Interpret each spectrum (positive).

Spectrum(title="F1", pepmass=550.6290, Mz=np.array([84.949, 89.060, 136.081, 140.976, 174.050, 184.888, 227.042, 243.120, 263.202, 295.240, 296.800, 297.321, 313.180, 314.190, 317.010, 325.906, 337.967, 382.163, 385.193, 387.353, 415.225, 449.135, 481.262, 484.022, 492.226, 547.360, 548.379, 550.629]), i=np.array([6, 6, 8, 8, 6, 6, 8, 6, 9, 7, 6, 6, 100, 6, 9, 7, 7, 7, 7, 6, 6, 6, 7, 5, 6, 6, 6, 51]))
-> Tentative composition C38H80N+. Much of the strong signal is not assigned to this ion. RT 11.1 min.

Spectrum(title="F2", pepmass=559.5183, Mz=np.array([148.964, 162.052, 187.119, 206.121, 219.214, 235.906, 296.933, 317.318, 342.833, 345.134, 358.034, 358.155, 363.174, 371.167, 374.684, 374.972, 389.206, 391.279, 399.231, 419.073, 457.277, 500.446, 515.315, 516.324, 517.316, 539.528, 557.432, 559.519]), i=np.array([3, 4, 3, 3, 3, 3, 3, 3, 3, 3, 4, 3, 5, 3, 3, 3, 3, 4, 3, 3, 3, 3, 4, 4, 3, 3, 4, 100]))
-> Tentative composition C34H68N2NaO2+. Another ion of the same compound would help confirm this. RT 10.5 min.

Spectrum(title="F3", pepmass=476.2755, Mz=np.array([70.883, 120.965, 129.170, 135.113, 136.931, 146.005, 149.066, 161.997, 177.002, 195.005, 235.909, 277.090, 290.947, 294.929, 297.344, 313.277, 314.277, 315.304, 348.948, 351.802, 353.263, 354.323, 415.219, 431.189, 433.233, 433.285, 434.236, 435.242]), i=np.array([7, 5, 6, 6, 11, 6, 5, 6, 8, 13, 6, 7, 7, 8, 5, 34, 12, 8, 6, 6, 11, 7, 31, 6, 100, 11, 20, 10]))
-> Tentatively the lipid LPE 16:0 (C21H44NO7P, [M+Na]+). RT 6.7 min.
Annotated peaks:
  433.233: C19H39NaO7P+ (loss of C2H5N)
  415.219: C19H37NaO6P+ (loss of C2H7NO)
  353.263: C19H38NaO4+

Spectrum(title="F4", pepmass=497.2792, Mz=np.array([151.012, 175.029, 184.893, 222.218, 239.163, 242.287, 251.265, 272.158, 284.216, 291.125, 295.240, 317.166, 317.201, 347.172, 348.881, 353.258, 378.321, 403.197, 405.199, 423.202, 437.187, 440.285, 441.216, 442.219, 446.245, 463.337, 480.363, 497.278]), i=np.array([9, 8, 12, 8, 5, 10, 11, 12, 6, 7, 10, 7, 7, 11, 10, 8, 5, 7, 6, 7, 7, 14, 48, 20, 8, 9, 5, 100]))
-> Tentative composition C28H43NaO4P+. Another ion of the same compound would help confirm this. RT 8.4 min.

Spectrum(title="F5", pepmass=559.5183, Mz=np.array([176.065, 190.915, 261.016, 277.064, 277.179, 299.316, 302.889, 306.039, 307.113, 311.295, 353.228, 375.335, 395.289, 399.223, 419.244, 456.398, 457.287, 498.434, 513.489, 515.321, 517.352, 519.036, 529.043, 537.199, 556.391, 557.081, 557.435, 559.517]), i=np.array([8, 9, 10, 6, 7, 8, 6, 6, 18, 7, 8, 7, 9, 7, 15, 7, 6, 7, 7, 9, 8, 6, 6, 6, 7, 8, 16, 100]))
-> Tentative composition C34H68N2NaO2+. Another ion of the same compound would help confirm this. RT 10.4 min.

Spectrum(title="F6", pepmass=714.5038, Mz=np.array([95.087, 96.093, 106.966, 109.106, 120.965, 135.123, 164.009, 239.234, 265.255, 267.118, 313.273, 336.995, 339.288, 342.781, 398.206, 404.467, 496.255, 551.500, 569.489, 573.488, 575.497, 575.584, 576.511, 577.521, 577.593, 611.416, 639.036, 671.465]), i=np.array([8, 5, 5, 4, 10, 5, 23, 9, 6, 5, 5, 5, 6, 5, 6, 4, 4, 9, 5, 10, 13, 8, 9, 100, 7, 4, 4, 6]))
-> Tentative composition C37H74NNaO8P+. Class: Glycerophospholipids. RT 9.9 min.
Annotated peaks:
  671.465: C35H69NaO8P+ (loss of C2H5N)
  576.511: C33H71NO4P+
  575.497: C35H68NaO4+
  398.206: C18H34NNaO5P+
  313.273: C19H37O3+

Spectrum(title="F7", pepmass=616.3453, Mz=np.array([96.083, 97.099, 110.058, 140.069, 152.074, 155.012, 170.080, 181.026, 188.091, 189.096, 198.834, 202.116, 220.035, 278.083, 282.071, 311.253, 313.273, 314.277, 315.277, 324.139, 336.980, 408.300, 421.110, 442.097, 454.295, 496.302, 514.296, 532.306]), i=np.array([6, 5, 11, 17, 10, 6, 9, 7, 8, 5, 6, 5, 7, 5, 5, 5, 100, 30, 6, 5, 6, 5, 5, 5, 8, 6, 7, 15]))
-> Tentative composition C27H55NO12P+. RT 6.5 min.
Annotated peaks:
  496.302: C23H47NO8P+
  454.295: C21H45NO7P+
  313.273: C19H37O3+
  282.071: C9H17NO7P+
  220.035: C7H11NO5P+
  188.091: C8H14NO4+
  181.026: C5H10O5P+
  170.080: C8H12NO3+
  140.069: C7H10NO2+
Possible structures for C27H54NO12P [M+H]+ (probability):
  0.15 CCCCCCCCCCCCCCCC(=O)OCC(O)COP(=O)(O)OCCNCC1(O)OCC(O)C(O)C1O
  0.05 CCCCCCCCCCCCCCCC(=O)OC(CO)COP(=O)(O)OCCNCC1(O)OCC(O)C(O)C1O
  0.80 other

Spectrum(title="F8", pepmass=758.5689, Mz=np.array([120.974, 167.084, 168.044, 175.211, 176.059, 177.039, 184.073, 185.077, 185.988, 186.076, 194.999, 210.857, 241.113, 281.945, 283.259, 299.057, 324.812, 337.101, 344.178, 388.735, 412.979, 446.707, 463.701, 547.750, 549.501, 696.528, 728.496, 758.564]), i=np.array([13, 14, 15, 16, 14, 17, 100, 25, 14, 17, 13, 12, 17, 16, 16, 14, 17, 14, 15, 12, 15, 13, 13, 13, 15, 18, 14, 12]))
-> Tentative composition C42H81NO8P+. RT 9.3 min.

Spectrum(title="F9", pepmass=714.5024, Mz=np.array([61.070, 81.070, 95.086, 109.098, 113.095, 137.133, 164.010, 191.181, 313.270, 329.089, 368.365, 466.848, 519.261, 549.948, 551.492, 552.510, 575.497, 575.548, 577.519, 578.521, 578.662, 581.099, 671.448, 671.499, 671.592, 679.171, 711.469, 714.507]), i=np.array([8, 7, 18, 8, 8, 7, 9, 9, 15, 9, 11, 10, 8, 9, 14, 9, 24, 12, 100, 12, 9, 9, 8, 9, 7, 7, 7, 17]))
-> Probably PE 32:0, C37H74NO8P, as [M+Na]+. A better scan would help confirm this. RT 8.7 min.
Annotated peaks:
  714.507: precursor
  671.499: C36H73NaO7P+ (loss of HNCO)
  575.497: C35H68NaO4+
  313.270: C19H37O3+
  137.133: C10H17+
  113.095: C7H13O+
  95.086: C7H11+
  81.070: C6H9+

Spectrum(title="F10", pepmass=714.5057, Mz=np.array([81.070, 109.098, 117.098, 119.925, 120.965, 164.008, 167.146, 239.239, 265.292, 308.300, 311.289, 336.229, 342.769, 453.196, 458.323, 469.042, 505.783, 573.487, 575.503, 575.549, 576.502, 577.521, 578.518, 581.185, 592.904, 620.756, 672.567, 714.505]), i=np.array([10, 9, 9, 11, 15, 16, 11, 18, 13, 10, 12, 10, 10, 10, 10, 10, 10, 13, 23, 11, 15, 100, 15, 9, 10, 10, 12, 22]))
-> Probably PE 32:0, C37H74NO8P, as [M+Na]+. A better scan would help confirm this. RT 8.8 min.
Annotated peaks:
  714.505: precursor
  458.323: C21H49NO7P+
  164.008: C2H8NNaO4P+
  81.070: C6H9+

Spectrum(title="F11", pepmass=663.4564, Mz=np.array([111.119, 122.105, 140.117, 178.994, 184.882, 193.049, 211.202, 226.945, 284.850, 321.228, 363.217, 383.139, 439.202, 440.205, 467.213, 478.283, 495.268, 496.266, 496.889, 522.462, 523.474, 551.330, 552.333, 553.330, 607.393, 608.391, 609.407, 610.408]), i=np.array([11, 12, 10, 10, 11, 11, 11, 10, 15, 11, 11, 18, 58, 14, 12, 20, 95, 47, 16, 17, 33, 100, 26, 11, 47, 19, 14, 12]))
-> [M+H]+ of C42H63O4P; best candidate, uncertain: Tris(2,4-di-tert-butylphenyl)phosphate, CC(C)(C)c1ccc(OP(=O)(Oc2ccc(C(C)(C)C)cc2C(C)(C)C)Oc2ccc(C(C)(C)C)cc2C(C)(C)C)c(C(C)(C)C)c1. RT 9.4 min.

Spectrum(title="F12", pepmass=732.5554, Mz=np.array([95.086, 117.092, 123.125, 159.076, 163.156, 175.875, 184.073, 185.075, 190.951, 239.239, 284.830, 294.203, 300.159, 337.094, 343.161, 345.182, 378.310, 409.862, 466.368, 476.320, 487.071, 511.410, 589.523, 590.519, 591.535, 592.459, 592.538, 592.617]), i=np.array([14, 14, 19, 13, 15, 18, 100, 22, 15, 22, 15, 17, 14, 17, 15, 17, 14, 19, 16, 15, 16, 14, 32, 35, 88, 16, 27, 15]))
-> The ion is C40H79NO8P+. RT 9.0 min.

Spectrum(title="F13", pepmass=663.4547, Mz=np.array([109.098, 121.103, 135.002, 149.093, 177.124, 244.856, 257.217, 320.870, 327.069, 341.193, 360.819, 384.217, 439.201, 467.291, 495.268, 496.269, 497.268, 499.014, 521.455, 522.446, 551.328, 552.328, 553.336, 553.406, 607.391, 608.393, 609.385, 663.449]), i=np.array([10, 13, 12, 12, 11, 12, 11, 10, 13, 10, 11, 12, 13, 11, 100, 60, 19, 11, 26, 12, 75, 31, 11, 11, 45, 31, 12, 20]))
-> Tentatively Tris(2,4-di-tert-butylphenyl)phosphate, CC(C)(C)c1ccc(OP(=O)(Oc2ccc(C(C)(C)C)cc2C(C)(C)C)Oc2ccc(C(C)(C)C)cc2C(C)(C)C)c(C(C)(C)C)c1 or a related isomer (C42H63O4P, [M+H]+). RT 9.4 min.
Annotated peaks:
  663.449: precursor
  607.391: C38H56O4P+ (loss of C4H8)
  551.328: C34H48O4P+
  495.268: C30H40O4P+
  439.201: C26H32O4P+
Possible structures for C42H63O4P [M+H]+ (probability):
  0.43 Tris(2,4-di-tert-butylphenyl)phosphate, CC(C)(C)c1ccc(OP(=O)(Oc2ccc(C(C)(C)C)cc2C(C)(C)C)Oc2ccc(C(C)(C)C)cc2C(C)(C)C)c(C(C)(C)C)c1
  0.10 tris(2,6-ditert-butylphenyl) phosphate, CC(C)(C)c1cccc(C(C)(C)C)c1OP(=O)(Oc1c(C(C)(C)C)cccc1C(C)(C)C)Oc1c(C(C)(C)C)cccc1C(C)(C)C
  0.03 tris(2,5-ditert-butylphenyl) phosphate, CC(C)(C)c1ccc(C(C)(C)C)c(OP(=O)(Oc2cc(C(C)(C)C)ccc2C(C)(C)C)Oc2cc(C(C)(C)C)ccc2C(C)(C)C)c1
  0.44 other

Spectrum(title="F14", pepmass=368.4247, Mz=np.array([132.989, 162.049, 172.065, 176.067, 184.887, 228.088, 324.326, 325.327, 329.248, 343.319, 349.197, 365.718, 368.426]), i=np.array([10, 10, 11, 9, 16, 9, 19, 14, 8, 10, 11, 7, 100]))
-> Tentative composition C25H54N+. A better scan would help confirm this. RT 11.3 min.

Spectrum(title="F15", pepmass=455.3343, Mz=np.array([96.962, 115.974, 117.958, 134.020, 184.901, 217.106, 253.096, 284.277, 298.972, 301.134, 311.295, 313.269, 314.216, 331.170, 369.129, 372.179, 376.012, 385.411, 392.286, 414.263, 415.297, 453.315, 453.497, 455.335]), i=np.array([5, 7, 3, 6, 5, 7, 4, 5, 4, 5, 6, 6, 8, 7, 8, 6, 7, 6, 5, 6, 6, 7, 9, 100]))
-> Tentative composition C24H48NaO6+. RT 8.9 min.

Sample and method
Species named by the depositors: Homo sapiens
MS platform: maXis
Preparation in this study: Isolates grown on Todd Hewitt agar plates, extracted and analyzed by LC-MS on a maXis qTOF.
Study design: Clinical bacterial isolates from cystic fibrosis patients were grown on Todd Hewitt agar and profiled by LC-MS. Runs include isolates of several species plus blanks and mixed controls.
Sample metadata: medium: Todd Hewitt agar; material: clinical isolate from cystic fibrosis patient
Study: CF Strains Todd Hewitt Agar
Tags: Cystic fibrosis, bacterial isolates
